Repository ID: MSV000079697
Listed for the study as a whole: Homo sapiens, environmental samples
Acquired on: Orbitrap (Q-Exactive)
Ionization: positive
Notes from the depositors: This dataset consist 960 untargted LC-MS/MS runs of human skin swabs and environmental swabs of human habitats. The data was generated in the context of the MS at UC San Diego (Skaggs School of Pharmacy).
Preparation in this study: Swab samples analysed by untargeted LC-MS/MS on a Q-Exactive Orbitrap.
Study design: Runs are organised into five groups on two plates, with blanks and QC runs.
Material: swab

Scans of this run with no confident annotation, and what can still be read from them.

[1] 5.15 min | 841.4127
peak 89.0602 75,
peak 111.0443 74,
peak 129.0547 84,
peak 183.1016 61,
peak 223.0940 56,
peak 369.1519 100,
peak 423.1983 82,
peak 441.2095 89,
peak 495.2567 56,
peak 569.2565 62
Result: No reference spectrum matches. Formula: undetermined. Small ions: 111.0443 C6H7O2+, 89.0602 C4H9O2+. Commonly read as 89.0602 (polyethylene glycol unit), though other structures fit.

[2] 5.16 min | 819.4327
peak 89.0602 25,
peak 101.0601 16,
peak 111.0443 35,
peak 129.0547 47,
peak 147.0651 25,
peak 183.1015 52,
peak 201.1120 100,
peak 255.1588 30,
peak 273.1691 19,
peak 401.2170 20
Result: Ion formula probably C40H67O17+. Another ion of the same compound would help confirm this. (p = 0.58)

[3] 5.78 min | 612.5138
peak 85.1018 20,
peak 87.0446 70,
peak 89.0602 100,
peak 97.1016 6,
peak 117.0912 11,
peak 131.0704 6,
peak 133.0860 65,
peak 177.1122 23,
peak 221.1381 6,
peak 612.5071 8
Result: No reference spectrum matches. Formula: undetermined. Small ions: 117.0912 C6H13O2+, 97.1016 C7H13+, 89.0602 C4H9O2+, 87.0446 C4H7O2+, 85.1018 C6H13+. Commonly read as 89.0602 (polyethylene glycol unit), though other structures fit.
